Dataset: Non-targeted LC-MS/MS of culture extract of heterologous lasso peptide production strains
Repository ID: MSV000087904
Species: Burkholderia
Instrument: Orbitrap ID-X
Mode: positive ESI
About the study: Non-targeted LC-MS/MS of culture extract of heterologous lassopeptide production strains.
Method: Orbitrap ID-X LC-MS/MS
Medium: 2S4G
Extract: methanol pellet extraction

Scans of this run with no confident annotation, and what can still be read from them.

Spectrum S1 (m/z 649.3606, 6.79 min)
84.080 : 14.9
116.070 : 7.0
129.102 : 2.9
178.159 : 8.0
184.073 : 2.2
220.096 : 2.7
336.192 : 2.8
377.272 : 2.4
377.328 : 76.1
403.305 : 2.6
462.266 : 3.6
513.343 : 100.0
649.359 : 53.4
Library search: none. No confident formula. Small ions: 116.070 C5H10NO2+, 84.080 C5H10N+.

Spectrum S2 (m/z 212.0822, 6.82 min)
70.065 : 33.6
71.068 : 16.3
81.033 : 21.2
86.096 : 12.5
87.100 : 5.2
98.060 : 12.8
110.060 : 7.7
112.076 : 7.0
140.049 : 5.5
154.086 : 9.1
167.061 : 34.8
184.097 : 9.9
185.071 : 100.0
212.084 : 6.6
Ion C12H10N3O+, likely [M+H]+ of C12H9N3O; structure open.
Annotated peaks: 212.084: C12H10N3O+ precursor | 185.071: C11H9N2O+ (HCN lost) | 167.061: C11H7N2+ (CH3NO lost) | 140.049: C10H6N+ (C2H4N2O lost) | 81.033: C5H5O+

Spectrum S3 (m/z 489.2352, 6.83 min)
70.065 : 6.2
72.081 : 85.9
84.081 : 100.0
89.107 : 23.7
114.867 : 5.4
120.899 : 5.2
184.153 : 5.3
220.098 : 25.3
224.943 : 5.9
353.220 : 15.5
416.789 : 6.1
Likely Cepaciachelin, NCCCCNC(=O)C(CCCCNC(=O)c1cccc(O)c1O)NC(=O)c1cccc(O)c1O (C24H32N4O7, [M+H]+). Likely class: Benzene and substituted derivatives.
Annotated peaks: 220.098: C12H14NO3+ | 89.107: C4H13N2+ | 84.081: C5H10N+ | 72.081: C4H10N+ | 70.065: C4H8N+
Chance of each structure for C24H32N4O7 [M+H]+: Cepaciachelin, NCCCCNC(=O)C(CCCCNC(=O)c1cccc(O)c1O)NC(=O)c1cccc(O)c1O: 0.72 | something else: 0.28

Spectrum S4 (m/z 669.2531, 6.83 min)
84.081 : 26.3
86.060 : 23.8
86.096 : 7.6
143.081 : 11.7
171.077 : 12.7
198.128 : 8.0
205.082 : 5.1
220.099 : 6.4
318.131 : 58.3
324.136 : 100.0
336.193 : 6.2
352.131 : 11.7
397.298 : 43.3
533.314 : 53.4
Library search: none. No confident formula. Small ions: 171.077 C7H11N2O3+, 143.081 C6H11N2O2+, 86.096 C5H12N+, 86.060 C4H8NO+, 84.081 C5H10N+. Possible markers: 84.081 (lysine or pipecolate immonium).

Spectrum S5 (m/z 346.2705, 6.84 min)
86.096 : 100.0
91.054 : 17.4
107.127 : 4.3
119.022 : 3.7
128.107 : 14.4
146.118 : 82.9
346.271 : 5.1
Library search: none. Formula candidates: C17H36N3O4+, score 0.75. Under C17H36N3O4+: fragments: 146.118 C7H16NO2+, 128.107 C7H14NO+, 91.054 C7H7+, 86.096 C5H12N+.

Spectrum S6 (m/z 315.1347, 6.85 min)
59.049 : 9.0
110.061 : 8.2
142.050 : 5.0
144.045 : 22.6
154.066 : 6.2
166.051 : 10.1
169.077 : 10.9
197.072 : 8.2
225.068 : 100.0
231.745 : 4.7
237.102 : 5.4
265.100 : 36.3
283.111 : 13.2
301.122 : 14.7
Ion formula probably C17H19N2O4+.

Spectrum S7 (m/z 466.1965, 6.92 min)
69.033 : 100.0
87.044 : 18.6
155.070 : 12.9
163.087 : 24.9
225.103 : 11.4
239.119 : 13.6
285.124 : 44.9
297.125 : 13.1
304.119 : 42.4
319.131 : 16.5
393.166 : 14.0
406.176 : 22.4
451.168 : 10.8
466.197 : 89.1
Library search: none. No confident formula. Neutral losses: C2H4O2 to 406.176. Small ions: 155.070 C8H11O3+, 87.044 C4H7O2+, 69.033 C4H5O+.

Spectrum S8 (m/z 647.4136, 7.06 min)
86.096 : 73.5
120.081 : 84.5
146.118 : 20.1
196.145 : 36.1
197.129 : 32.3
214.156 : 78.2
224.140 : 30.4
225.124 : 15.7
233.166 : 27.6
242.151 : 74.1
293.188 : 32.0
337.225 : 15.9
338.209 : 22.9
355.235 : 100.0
Ion C33H55N6O7+, likely [M+H]+ of C33H54N6O7; structure open.
Annotated peaks: 293.188: C19H23N3+• | 242.151: C11H20N3O3+ | 233.166: C14H21N2O+ | 225.124: C11H17N2O3+ | 224.140: C11H18N3O2+ | 214.156: C10H20N3O2+ | 197.129: C10H17N2O2+ | 196.145: C10H18N3O+ | 146.118: C7H16NO2+ | 120.081: C8H10N+ | 86.096: C5H12N+
Chance of each structure for C33H54N6O7 [M+H]+: CCC(C)C(NC(=O)C(Cc1ccccc1)NC(=O)C(CCC(N)=O)NC(=O)C(N)CC(C)C)C(=O)NC(C(=O)OC)C(C)CC (in silico): 0.11 | something else: 0.89

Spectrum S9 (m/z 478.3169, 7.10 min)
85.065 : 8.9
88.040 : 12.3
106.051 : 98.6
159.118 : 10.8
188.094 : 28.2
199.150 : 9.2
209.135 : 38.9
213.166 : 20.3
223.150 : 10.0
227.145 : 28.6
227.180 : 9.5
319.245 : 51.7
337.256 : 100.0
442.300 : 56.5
Ion formula probably C27H44NO6+. This ion alone may not settle the call.

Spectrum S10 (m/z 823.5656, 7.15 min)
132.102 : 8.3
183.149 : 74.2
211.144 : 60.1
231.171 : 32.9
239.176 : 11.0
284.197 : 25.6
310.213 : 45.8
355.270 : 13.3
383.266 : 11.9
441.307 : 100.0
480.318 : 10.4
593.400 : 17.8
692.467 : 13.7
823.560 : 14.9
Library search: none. No confident formula. Small ions: 132.102 C6H14NO2+.

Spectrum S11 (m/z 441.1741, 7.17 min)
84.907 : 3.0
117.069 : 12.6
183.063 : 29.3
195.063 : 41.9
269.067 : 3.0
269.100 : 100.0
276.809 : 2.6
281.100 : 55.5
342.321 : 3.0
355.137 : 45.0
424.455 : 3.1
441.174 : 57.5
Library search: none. Formula candidates: C19H30NaO10+, score 0.63. If right, neutral C19H30O10, [M+Na]+. Under C19H30NaO10+: peaks explained: 355.137 C15H24NaO8+, 281.100 C12H18NaO6+, 269.100 C11H18NaO6+, 195.063 C8H12NaO4+, 183.063 C7H12NaO4+, 117.069 C9H9+.

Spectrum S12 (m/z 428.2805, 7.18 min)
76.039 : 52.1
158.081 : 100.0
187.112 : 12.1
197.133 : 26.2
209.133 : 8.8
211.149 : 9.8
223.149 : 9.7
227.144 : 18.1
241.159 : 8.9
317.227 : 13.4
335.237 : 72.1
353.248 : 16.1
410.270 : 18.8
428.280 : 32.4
Tentatively 7-oxo-glycodeoxycholate, CC(CCC(=O)NCC(=O)O)C1CCC2C3C(=O)CC4CC(O)CCC4(C)C3CC(O)C12C or a related isomer (C26H41NO6, [M+H-2H2O]+). Likely class: Steroids and steroid derivatives.
Annotated peaks: 428.280: C26H38NO4+ precursor | 410.270: C26H36NO3+ (H2O lost) | 353.248: C24H33O2+ (C2H5NO2 lost) | 335.237: C24H31O+ (C2H7NO3 lost) | 317.227: C24H29+ | 241.159: C17H21O+ | 227.144: C16H19O+ | 223.149: C17H19+ | 211.149: C16H19+ | 209.133: C16H17+ | 197.133: C15H17+ | 187.112: C13H15O+ | 158.081: C7H12NO3+ | 76.039: C2H6NO2+
Chance of each structure for C26H41NO6 [M+H-2H2O]+: 7-oxo-glycodeoxycholate, CC(CCC(=O)NCC(=O)O)C1CCC2C3C(=O)CC4CC(O)CCC4(C)C3CC(O)C12C: 0.41 | something else: 0.59

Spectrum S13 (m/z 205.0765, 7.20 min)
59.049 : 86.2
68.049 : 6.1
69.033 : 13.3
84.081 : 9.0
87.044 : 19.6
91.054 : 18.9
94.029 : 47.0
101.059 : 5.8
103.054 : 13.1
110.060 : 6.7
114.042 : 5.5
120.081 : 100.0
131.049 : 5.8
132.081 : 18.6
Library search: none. No confident formula. Small ions: 110.060 C6H8NO+, 103.054 C8H7+, 91.054 C7H7+, 84.081 C5H10N+, 68.049 C4H6N+. Possible markers: 91.054 (benzyl or tropylium).

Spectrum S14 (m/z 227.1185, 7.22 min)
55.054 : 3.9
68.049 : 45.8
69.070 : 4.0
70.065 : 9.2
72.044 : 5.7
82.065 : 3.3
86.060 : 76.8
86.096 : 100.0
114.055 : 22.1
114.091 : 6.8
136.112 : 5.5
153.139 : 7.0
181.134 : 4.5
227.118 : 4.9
Ion formula probably C14H15N2O+.
Annotated peaks: 227.118: C14H15N2O+ precursor | 86.060: C4H8NO+ | 72.044: C3H6NO+ | 70.065: C4H8N+ | 68.049: C4H6N+

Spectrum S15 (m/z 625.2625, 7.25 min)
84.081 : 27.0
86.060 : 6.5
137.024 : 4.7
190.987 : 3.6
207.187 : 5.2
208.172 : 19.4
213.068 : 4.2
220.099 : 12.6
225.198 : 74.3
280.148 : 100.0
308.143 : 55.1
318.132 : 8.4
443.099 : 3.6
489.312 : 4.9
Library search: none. No confident formula. Small ions: 86.060 C4H8NO+, 84.081 C5H10N+. Possible markers: 84.081 (lysine or pipecolate immonium).

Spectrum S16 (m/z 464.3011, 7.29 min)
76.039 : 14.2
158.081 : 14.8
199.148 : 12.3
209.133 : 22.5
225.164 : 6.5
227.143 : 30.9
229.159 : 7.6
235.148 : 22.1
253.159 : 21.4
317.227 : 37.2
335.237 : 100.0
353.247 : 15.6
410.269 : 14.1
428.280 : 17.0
Tentatively 7-oxo-glycodeoxycholate, CC(CCC(=O)NCC(=O)O)C1CCC2C3C(=O)CC4CC(O)CCC4(C)C3CC(O)C12C or a related isomer (C26H41NO6, [M+H]+). Likely class: Steroids and steroid derivatives.
Annotated peaks: 428.280: C26H38NO4+ (2 H2O lost) | 410.269: C26H36NO3+ (3 H2O lost) | 353.247: C24H33O2+ | 335.237: C24H31O+ | 317.227: C24H29+ | 253.159: C18H21O+ | 235.148: C18H19+ | 229.159: C16H21O+ | 227.143: C16H19O+ | 225.164: C17H21+ | 209.133: C16H17+ | 199.148: C15H19+ | 158.081: C7H12NO3+ | 76.039: C2H6NO2+
Chance of each structure for C26H41NO6 [M+H]+: 7-oxo-glycodeoxycholate, CC(CCC(=O)NCC(=O)O)C1CCC2C3C(=O)CC4CC(O)CCC4(C)C3CC(O)C12C: 0.34 | something else: 0.66

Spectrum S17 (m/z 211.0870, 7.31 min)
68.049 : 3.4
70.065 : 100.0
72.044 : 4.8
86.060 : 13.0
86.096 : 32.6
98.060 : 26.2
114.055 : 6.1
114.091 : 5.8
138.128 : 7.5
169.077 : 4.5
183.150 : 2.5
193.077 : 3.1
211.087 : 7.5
Ion C13H11N2O+, likely [M+H]+ of C13H10N2O; structure open.

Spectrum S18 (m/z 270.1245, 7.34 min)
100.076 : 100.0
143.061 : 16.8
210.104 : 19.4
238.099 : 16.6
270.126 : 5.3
Ion C15H16N3O2+, likely [M+H]+ of C15H15N3O2; structure open.
Annotated peaks: 270.126: C15H16N3O2+ precursor | 210.104: C13H12N3+ (C2H4O2 lost) | 143.061: C9H7N2+ | 100.076: C5H10NO+

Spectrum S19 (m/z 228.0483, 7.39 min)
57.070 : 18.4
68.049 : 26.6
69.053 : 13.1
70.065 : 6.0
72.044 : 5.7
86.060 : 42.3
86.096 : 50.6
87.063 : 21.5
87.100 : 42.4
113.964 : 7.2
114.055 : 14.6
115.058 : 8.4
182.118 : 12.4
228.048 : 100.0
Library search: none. No confident formula. Small ions: 114.055 C5H8NO2+, 86.060 C4H8NO+, 72.044 C3H6NO+, 70.065 C4H8N+, 68.049 C4H6N+.

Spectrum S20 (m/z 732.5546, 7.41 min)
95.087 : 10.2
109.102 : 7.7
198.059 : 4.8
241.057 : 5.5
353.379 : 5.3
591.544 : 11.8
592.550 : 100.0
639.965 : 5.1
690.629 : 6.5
The ion is C40H79NO8P+.

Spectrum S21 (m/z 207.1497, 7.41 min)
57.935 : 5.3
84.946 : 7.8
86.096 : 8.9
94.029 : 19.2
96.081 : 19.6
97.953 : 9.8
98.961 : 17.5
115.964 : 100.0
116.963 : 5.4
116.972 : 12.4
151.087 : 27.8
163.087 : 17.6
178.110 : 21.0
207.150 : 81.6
Ion C12H19N2O+, likely [M+H]+ of C12H18N2O; structure open.

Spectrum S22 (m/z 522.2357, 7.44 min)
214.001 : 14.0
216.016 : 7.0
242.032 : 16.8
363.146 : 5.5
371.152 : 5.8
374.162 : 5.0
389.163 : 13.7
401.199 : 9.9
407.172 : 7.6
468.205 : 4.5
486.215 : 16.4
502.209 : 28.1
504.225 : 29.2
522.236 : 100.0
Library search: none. No confident formula. Neutral losses: H2O to 504.225, 2 H2O to 486.215.

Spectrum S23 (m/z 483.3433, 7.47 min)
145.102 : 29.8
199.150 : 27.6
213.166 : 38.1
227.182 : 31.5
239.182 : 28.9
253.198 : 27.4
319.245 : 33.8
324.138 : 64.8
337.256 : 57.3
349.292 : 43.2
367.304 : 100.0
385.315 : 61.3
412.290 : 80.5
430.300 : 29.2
The ion is C26H47N2O6+.

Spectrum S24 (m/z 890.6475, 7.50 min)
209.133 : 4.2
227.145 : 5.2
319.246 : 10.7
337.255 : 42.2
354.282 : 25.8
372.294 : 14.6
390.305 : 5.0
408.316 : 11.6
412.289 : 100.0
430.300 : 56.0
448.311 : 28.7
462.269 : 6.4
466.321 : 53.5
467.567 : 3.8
Ion formula probably C50H88N3O10+. This ion alone may not settle the call.
Annotated peaks: 466.321: C32H40N3+ | 462.269: C22H40NO9+ | 448.311: C34H40+• | 412.289: C19H42NO8+ | 209.133: C16H17+

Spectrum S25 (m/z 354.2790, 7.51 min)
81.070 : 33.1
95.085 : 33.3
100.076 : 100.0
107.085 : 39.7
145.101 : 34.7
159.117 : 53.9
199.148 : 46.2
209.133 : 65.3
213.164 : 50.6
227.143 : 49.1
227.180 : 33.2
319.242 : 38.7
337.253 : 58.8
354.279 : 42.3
[M+H-2H2O]+ of C24H39NO3; best candidate, uncertain: CC(CCC(N)=O)C1CCC2=C3CCC4CC(O)CCC4(C)C3CC(O)C21C. Likely class: Steroids and steroid derivatives.
Annotated peaks: 354.279: C24H36NO+ precursor | 337.253: C24H33O+ (NH3 lost) | 319.242: C24H31+ (H2O + NH3 lost) | 227.180: C17H23+ | 227.143: C16H19O+ | 213.164: C16H21+ | 209.133: C16H17+ | 199.148: C15H19+ | 159.117: C12H15+ | 145.101: C11H13+ | 107.085: C8H11+ | 100.076: C5H10NO+ | 95.085: C7H11+ | 81.070: C6H9+
Chance of each structure for C24H39NO3 [M+H-2H2O]+: CC(CCC(N)=O)C1CCC2=C3CCC4CC(O)CCC4(C)C3CC(O)C21C: 0.66 | CC(CCC(N)=O)C1CCC2C3C(=O)CC4CC(O)CCC4(C)C3CCC12C: 0.04 | something else: 0.30

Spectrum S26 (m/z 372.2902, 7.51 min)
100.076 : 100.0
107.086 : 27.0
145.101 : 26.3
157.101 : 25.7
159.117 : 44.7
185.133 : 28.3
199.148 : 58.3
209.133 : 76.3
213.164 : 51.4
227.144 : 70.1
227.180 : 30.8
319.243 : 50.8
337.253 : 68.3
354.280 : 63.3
Tentatively CC(CCC(N)=O)C1CCC2C3C(O)CC4CC(O)CCC4(C)C3CC(O)C12C or a related isomer (C24H41NO4, [M+H-2H2O]+). Likely class: Steroids and steroid derivatives.
Annotated peaks: 354.280: C24H36NO+ (H2O lost) | 337.253: C24H33O+ (H2O + NH3 lost) | 319.243: C24H31+ (2 H2O + NH3 lost) | 227.180: C17H23+ | 227.144: C16H19O+ | 213.164: C16H21+ | 199.148: C15H19+ | 185.133: C14H17+ | 159.117: C12H15+ | 157.101: C12H13+ | 145.101: C11H13+ | 107.086: C8H11+ | 100.076: C5H10NO+
Chance of each structure for C24H41NO4 [M+H-2H2O]+: CC(CCC(N)=O)C1CCC2C3C(O)CC4CC(O)CCC4(C)C3CC(O)C12C: 0.38 | something else: 0.62

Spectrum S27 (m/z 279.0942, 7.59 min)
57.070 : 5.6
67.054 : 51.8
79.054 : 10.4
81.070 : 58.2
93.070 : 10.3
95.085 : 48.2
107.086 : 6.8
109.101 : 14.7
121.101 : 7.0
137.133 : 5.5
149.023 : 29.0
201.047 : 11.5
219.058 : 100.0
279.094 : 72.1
The ion is C18H16OP+.

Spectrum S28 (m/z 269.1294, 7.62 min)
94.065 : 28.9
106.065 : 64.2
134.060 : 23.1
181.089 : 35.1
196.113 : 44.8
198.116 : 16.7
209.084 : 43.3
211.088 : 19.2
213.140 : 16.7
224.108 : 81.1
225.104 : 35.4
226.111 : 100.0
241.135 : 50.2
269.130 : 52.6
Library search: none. No confident formula. Neutral losses: CO to 241.135, CH3NO to 224.108. Small ions: 106.065 C7H8N+, 94.065 C6H8N+.

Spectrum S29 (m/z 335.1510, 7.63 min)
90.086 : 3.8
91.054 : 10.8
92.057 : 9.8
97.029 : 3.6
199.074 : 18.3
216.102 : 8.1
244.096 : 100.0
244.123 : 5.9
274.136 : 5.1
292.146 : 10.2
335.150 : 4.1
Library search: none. Formula candidates: C19H19N4O2+, score 0.70. If right, neutral C19H18N4O2, [M+H]+. Under C19H19N4O2+: fragment formulas: 216.102 C13H14NO2+, 91.054 C7H7+.
